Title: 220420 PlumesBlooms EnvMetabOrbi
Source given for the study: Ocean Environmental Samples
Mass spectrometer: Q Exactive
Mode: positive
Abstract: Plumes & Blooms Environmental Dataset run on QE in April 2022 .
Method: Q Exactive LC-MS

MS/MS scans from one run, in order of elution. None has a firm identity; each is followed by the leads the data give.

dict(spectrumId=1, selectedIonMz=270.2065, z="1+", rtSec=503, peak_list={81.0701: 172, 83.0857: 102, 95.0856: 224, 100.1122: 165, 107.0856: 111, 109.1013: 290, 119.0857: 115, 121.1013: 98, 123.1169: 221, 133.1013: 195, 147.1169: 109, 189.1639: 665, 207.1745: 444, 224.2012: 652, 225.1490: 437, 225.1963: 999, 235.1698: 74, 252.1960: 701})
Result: Composition C15H28NO3+; not identified further.
Peak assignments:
252.1960 = C15H26NO2+ loss of H2O
235.1698 = C15H23O2+ loss of H2O + NH3
225.1490 = C13H21O3+ loss of C2H7N
224.2012 = C14H26NO+ loss of CH2O2
207.1745 = C14H23O+ loss of CH5NO2
189.1639 = C14H21+ loss of CH7NO3
147.1169 = C11H15+
133.1013 = C10H13+
123.1169 = C9H15+
121.1013 = C9H13+
119.0857 = C9H11+
109.1013 = C8H13+
107.0856 = C8H11+
100.1122 = C6H14N+
95.0856 = C7H11+
83.0857 = C6H11+
81.0701 = C6H9+

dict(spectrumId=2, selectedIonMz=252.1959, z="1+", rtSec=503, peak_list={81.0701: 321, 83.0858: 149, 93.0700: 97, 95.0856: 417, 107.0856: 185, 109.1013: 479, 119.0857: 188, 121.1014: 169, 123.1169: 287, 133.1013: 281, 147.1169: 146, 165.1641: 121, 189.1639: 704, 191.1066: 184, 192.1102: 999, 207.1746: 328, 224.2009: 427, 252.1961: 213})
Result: Composition C15H26NO2+; not identified further.
Peak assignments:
252.1961 = C15H26NO2+ (precursor)
224.2009 = C14H26NO+ loss of CO
207.1746 = C14H23O+ loss of CH3NO
189.1639 = C14H21+ loss of CH5NO2
165.1641 = C12H21+ loss of C3H5NO2
147.1169 = C11H15+
133.1013 = C10H13+
123.1169 = C9H15+
121.1014 = C9H13+
119.0857 = C9H11+
109.1013 = C8H13+
107.0856 = C8H11+
95.0856 = C7H11+
93.0700 = C7H9+
83.0858 = C6H11+
81.0701 = C6H9+

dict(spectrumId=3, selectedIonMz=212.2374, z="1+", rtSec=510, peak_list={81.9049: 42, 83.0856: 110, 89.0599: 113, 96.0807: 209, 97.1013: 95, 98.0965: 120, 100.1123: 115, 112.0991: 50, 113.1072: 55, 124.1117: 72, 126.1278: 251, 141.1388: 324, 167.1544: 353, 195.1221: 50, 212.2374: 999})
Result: Composition C14H30N+; not identified further.

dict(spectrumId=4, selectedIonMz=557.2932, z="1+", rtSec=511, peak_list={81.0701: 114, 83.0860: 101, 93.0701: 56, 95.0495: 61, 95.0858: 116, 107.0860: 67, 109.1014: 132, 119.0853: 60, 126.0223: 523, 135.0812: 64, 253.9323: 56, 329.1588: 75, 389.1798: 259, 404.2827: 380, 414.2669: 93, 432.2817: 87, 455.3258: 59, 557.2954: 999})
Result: Likely formula C24H48N2O8S2 ([M+H]+, ion C24H49N2O8S2+).
Structure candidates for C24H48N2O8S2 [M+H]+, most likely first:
10% O=C(CCCCCCCCCCCCCCCCCCC(=O)NCCS(=O)(=O)O)NCCS(=O)(=O)O (in silico)
90% not listed
Peak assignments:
557.2954 = C24H49N2O8S2+ (precursor)
414.2669 = C22H40NO4S+
404.2827 = C21H42NO4S+
135.0812 = C9H11O+
126.0223 = C2H8NO3S+
119.0853 = C9H11+
109.1014 = C8H13+
107.0860 = C8H11+
95.0858 = C7H11+
95.0495 = C6H7O+
93.0701 = C7H9+
83.0860 = C6H11+
81.0701 = C6H9+

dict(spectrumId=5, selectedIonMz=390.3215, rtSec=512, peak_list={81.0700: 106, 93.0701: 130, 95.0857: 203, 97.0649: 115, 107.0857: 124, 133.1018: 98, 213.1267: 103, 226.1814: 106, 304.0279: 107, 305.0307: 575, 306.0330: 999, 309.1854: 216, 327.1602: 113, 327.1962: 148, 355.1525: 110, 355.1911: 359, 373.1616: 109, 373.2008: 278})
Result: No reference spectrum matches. No formula scored well. Fragments with one fitting formula: 133.1018 C10H13+, 107.0857 C8H11+, 97.0649 C6H9O+, 95.0857 C7H11+, 93.0701 C7H9+, 81.0700 C6H9+.

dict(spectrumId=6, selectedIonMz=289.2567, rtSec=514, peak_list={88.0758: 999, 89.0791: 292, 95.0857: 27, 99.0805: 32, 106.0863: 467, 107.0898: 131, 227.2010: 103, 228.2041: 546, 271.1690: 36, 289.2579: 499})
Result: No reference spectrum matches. No formula scored well. Fragments with one fitting formula: 88.0758 C4H10NO+.

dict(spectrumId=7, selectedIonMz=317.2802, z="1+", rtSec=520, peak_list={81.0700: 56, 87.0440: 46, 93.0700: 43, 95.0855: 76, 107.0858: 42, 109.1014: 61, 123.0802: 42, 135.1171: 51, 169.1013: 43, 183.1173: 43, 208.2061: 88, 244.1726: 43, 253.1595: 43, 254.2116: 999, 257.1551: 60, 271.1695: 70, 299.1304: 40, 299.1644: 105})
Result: Ion formula probably C17H37N2O3+. Another ion of the same compound would help confirm this.
Peak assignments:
254.2116 = C15H28NO2+ loss of C2H9NO
208.2061 = C14H26N+
135.1171 = C10H15+
123.0802 = C8H11O+
109.1014 = C8H13+
107.0858 = C8H11+
95.0855 = C7H11+
93.0700 = C7H9+
87.0440 = C4H7O2+
81.0700 = C6H9+

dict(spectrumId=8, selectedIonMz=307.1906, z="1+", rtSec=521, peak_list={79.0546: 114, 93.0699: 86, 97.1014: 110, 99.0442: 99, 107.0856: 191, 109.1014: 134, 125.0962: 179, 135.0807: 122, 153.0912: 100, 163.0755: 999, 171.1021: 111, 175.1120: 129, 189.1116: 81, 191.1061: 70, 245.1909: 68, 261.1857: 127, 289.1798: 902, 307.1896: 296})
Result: A weak lead: FA 18:5;O2, C18H26O4, [M+H]+.
Peak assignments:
307.1896 = C18H27O4+ (precursor)
289.1798 = C18H25O3+ loss of H2O
261.1857 = C17H25O2+ loss of CH2O2
245.1909 = C17H25O+ loss of CH2O3
191.1061 = C12H15O2+
189.1116 = C9H17O4+
175.1120 = C12H15O+
171.1021 = C9H15O3+
163.0755 = C10H11O2+
153.0912 = C9H13O2+
135.0807 = C9H11O+
125.0962 = C8H13O+
109.1014 = C8H13+
107.0856 = C8H11+
99.0442 = C5H7O2+
97.1014 = C7H13+
93.0699 = C7H9+
79.0546 = C6H7+

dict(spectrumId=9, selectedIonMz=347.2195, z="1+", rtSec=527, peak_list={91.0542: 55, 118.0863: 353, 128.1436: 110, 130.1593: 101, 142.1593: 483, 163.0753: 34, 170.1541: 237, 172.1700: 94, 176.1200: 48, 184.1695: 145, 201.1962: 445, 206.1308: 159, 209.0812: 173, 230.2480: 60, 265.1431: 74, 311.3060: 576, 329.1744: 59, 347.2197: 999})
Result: Composition C19H32NaO4+; not identified further. Another ion of the same compound would help confirm this. Much of the strong signal is not assigned to this ion.

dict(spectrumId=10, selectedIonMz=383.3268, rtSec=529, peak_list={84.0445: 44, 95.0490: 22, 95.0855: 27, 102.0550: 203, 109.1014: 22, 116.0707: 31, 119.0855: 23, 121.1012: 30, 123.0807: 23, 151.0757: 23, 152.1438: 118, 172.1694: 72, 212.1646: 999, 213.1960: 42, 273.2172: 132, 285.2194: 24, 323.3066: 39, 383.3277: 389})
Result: Likely formula C22H42N2O3 ([M+H]+, ion C22H43N2O3+).
Peak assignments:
383.3277 = C22H43N2O3+ (precursor)
273.2172 = C14H29N2O3+
213.1960 = C12H25N2O+
212.1646 = C12H22NO2+
172.1694 = C10H22NO+
152.1438 = C10H18N+
102.0550 = C4H8NO2+
84.0445 = C4H6NO+

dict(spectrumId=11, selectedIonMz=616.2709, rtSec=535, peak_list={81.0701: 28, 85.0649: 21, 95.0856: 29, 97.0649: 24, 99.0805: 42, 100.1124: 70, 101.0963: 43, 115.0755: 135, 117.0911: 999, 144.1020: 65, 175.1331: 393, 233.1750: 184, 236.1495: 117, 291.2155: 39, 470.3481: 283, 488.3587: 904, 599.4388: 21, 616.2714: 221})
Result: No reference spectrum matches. No formula scored well. Fragments with one fitting formula: 144.1020 C7H14NO2+, 117.0911 C6H13O2+, 115.0755 C6H11O2+, 100.1124 C6H14N+.

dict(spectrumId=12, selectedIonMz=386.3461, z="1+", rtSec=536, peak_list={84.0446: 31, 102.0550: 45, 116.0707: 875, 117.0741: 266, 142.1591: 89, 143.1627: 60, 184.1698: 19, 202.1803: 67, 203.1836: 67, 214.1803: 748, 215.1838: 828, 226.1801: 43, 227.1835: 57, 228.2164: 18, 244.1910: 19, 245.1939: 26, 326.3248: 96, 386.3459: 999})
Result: Ion formula probably C22H45N2O3+. The selected precursor is its M+1 isotope peak.

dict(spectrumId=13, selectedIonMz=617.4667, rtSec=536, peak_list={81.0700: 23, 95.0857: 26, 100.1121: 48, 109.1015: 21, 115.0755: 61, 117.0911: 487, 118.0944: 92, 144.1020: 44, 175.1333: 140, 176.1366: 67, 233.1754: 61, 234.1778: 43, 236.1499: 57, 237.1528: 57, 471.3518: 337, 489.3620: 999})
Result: Ion formula probably C30H66NO11+. The selected precursor is its M+1 isotope peak.

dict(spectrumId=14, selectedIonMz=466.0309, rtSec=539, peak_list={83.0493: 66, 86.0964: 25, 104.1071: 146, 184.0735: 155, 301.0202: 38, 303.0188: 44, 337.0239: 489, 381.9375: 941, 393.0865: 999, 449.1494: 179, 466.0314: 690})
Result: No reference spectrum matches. No formula scored well. Fragments with one fitting formula: 104.1071 C5H14NO+, 83.0493 C5H7O+.

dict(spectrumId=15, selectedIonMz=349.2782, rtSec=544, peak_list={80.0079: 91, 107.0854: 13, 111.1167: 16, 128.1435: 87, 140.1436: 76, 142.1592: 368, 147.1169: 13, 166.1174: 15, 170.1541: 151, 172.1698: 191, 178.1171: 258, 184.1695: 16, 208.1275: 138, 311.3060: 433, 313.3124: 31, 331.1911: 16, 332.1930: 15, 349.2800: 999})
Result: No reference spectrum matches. No formula scored well. Fragments with one fitting formula: 142.1592 C9H20N+, 140.1436 C9H18N+, 128.1435 C8H18N+.
